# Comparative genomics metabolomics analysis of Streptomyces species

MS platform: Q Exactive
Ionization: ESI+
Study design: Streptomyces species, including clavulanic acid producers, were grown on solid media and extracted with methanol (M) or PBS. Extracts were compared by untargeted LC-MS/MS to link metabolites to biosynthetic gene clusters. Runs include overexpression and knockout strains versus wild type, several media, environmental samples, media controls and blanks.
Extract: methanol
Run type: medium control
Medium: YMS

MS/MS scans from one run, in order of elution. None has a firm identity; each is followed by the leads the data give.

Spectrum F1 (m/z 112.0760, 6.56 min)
strong (>30%): 84.081 [C5H10N+ (CO lost)] 112.076 [C6H10NO+ (precursor)]
medium (5-30%): 70.066 [C4H8N+ (C2H2O lost)] 84.045 [C4H6NO+ (C2H4 lost)] 95.013
weak (<5%): 70.942 88.953 89.002 94.029 98.008
ID: Ion C6H10NO+, likely [M+H]+ of C6H9NO; structure open.

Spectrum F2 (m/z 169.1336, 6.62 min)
strong (>30%): 70.066 [C4H8N+ (C5H9NO lost)] 109.076 [C6H9N2+ (C3H8O lost)] 151.087
medium (5-30%): 98.061 [C5H8NO+ (C4H9N lost)] 108.069 109.065 [C7H9O+ (C2H8N2 lost)] 121.076 [C7H9N2+ (C2H8O lost)] 125.071 [C6H9N2O+ (C3H8 lost)] 133.076 169.133 [C9H17N2O+ (precursor)]
ID: Tentative composition C9H17N2O+. May be an in-source fragment.

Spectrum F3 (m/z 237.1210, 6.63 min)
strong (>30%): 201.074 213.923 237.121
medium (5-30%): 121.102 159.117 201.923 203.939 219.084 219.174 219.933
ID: Tentative composition C10H18N2NaO3+. This ion alone may not settle the call.

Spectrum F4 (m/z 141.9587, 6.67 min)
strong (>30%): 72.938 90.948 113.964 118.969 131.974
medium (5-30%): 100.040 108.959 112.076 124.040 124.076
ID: Reads as inorganic or metal-containing ion.

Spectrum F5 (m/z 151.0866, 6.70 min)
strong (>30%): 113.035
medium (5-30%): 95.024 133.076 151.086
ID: Composition C8H11N2O+; not identified further. Some main peaks are unassigned, so the spectrum may be mixed.

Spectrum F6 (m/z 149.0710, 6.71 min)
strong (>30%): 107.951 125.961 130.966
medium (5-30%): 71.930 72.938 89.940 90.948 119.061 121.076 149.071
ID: Composition C8H9N2O+; not identified further. This ion alone may not settle the call. Some main peaks are unassigned, so the spectrum may be mixed.

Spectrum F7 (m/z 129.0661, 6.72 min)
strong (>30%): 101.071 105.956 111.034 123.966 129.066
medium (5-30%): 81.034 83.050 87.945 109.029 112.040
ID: Composition C5H9N2O2+; not identified further.

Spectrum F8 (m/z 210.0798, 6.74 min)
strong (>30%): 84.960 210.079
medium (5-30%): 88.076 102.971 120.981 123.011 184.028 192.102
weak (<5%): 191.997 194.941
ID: Tentative composition C7H16NO4S+.

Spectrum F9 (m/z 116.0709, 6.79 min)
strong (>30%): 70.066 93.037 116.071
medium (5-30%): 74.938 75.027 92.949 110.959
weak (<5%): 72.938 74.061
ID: [M+H]+ of C5H9NO2, probably Proline, O=C(O)C1CCCN1.

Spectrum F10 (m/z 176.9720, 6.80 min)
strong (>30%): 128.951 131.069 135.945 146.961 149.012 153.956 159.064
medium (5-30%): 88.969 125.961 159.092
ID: Probably not a sample metabolite as such: iron adduct ion, FeC4H6N2ONa+.

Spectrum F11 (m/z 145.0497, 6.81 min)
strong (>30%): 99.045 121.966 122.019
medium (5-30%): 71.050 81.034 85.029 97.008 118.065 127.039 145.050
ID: Composition C6H9O4+; not identified further. Some main peaks are unassigned, so the spectrum may be mixed.

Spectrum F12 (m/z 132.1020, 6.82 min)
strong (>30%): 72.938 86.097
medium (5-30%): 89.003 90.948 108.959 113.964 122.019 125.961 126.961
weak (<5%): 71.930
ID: [M+H]+ of C6H13NO2; a weak lead is Leucine, CC(C)CC(N)C(=O)O or something close to it.

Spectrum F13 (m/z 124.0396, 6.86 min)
strong (>30%): 112.040 124.040 [C6H6NO2+ (precursor)]
medium (5-30%): 96.045 [C5H6NO+ (CO lost)]
weak (<5%): 78.034 80.050 [C5H6N+ (CO2 lost)] 81.053 82.066 96.081 97.048
ID: Ion C6H6NO2+, likely [M+H]+ of C6H5NO2; structure open.

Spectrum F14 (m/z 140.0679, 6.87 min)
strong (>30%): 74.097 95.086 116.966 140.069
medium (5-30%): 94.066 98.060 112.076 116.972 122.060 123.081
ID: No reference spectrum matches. Formula: undetermined. Low-mass fragments fit 98.060 C5H8NO+.

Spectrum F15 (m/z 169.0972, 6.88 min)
strong (>30%): 70.066 [C4H8N+ (C4H5NO2 lost)] 151.087 [C8H11N2O+ (H2O lost)] 169.097 [C8H13N2O2+ (precursor)]
medium (5-30%): 86.097 [C5H12N+ (C3HNO2 lost)] 98.061 [C5H8NO+ (C3H5NO lost)] 109.076 [C6H9N2+ (C2H4O2 lost)] 121.076 [C7H9N2+ (CH4O2 lost)] 125.071 [C6H9N2O+ (C2H4O lost)] 133.076 [C8H9N2+ (2 H2O lost)] 141.102 [C7H13N2O+ (CO lost)]
ID: [M+H]+ of C8H12N2O2; best candidate, uncertain: Cyclo(-Ala-Pro), CC1N=C(O)C2CCCN2C1=O.
Candidates for C8H12N2O2 [M+H]+, with the chance of each: Cyclo(-Ala-Pro), CC1N=C(O)C2CCCN2C1=O (0.53); N-ethenyl-N-[2-[ethenyl(formyl)amino]ethyl]formamide, C=CN(C=O)CCN(C=C)C=O (0.03); 3-[2-[[(Z)-3-oxoprop-1-enyl]amino]ethylamino]prop-2-enal, O=CC=CNCCNC=CC=O (0.03); not listed (0.41)

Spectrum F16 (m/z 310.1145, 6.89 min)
strong (>30%): 85.029 [C4H5O2+] 136.062 [C5H6N5+] 137.066
medium (5-30%): 86.032 97.029 [C5H5O2+] 127.039 [C6H7O3+] 175.060 [C7H11O5+] 176.064
weak (<5%): 98.032 128.042
ID: [M+H]+ of C12H15N5O5; a weak lead is CC(=O)OC1C(CO)OC(n2cnc3c(N)ncnc32)C1O or something close to it. Class: Purine nucleosides.
Candidates for C12H15N5O5 [M+H]+, with the chance of each: CC(=O)OC1C(O)C(CO)OC1n1cnc2c(N)ncnc21 (0.17); CC(=O)OC1C(CO)OC(n2cnc3c(N)ncnc32)C1O (0.14); not listed (0.69)

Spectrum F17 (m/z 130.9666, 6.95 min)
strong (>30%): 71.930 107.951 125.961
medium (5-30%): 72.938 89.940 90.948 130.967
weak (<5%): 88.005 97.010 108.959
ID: Reads as inorganic or metal-containing ion.

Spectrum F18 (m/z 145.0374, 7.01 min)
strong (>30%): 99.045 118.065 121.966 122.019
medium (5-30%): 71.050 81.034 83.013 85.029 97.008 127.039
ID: Composition C6H6N2NaO+; not identified further. This ion alone may not settle the call. Some main peaks are unassigned, so the spectrum may be mixed.

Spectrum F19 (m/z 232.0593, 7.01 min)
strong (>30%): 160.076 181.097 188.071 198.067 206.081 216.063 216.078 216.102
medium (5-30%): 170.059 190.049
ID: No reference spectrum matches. Formula: undetermined. Precursor loses C2H2O to 190.049, CO2 to 188.071.

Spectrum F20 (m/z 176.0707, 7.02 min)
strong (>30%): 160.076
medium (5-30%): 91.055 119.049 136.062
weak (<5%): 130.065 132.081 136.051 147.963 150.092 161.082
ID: Composition C10H10NO2+; not identified further.

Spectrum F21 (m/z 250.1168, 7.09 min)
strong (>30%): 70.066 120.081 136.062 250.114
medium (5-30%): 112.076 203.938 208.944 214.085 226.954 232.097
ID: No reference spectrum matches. Formula: undetermined. Low-mass fragments fit 120.081 C8H10N+, 112.076 C6H10NO+. Often a marker: 120.081 (phenylalanine immonium); isomers are possible.

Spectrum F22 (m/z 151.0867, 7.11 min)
strong (>30%): 151.087 [C8H11N2O+ (precursor)]
medium (5-30%): 95.050 [C6H7O+ (C2H4N2 lost)] 109.076 [C6H9N2+ (C2H2O lost)] 113.035 125.071 [C6H9N2O+ (C2H2 lost)] 133.076 [C8H9N2+ (H2O lost)] 148.977
weak (<5%): 105.070 121.076 [C7H9N2+ (CH2O lost)] 123.044
ID: Composition C8H11N2O+; not identified further.

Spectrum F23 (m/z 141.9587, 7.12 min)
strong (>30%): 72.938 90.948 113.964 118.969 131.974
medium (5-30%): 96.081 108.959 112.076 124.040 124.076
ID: Reads as inorganic or metal-containing ion.

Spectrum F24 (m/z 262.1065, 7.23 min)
strong (>30%): 244.096 262.106 [C14H16NO4+ (precursor)]
medium (5-30%): 110.060 [C6H8NO+] 111.044 [C6H7O2+] 136.062 [C4H10NO4+] 152.071 [C8H10NO2+] 200.071 [C12H10NO2+ (C2H6O2 lost)] 202.085 226.086 [C14H12NO2+ (2 H2O lost)] 245.093
ID: Tentative composition C14H16NO4+. A better scan would help confirm this.

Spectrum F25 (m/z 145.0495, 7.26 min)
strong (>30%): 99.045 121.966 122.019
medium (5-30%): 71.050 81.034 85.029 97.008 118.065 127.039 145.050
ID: Composition C6H9O4+; not identified further. Some main peaks are unassigned, so the spectrum may be mixed.

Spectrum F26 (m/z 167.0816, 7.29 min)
strong (>30%): 70.066 [C4H8N+ (C4H3NO2 lost)] 109.076 [C6H9N2+ (C2H2O2 lost)] 151.087
medium (5-30%): 85.040 [C3H5N2O+ (C5H6O lost)] 98.060 [C5H8NO+ (C3H3NO lost)] 113.035 [C4H5N2O2+ (C4H6 lost)] 121.076 [C7H9N2+ (CH2O2 lost)] 125.071 [C6H9N2O+ (C2H2O lost)] 141.092 151.123
ID: Composition C8H11N2O2+; not identified further.

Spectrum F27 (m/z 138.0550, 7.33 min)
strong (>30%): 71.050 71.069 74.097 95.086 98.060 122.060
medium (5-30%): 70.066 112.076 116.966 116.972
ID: Composition C7H8NO2+; not identified further.

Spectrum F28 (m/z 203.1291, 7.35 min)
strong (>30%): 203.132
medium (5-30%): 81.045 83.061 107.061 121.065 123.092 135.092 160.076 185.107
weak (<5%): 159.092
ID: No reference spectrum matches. Formula: undetermined. Low-mass fragments fit 159.092 C10H11N2+, 135.092 C8H11N2+, 123.092 C7H11N2+, 107.061 C6H7N2+, 83.061 C4H7N2+, 81.045 C4H5N2+. Often a marker: 159.092 (tryptophan immonium); isomers are possible.

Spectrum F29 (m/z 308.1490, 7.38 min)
strong (>30%): 136.062 192.102 [C11H14NO2+] 308.148 [C16H22NO5+ (precursor)]
medium (5-30%): 70.066 [C4H8N+] 84.081 [C5H10N+] 137.060 [C8H9O2+] 152.071 [C8H10NO2+] 178.086 [C10H12NO2+] 290.102 290.138 [C16H20NO4+ (H2O lost)]
ID: Tentative composition C16H22NO5+. The call may need more than this one scan.

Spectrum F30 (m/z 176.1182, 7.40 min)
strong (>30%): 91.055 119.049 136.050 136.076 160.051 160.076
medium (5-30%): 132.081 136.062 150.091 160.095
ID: Composition C10H14N3+; not identified further. A better scan would help confirm this. Some main peaks are unassigned, so the spectrum may be mixed.
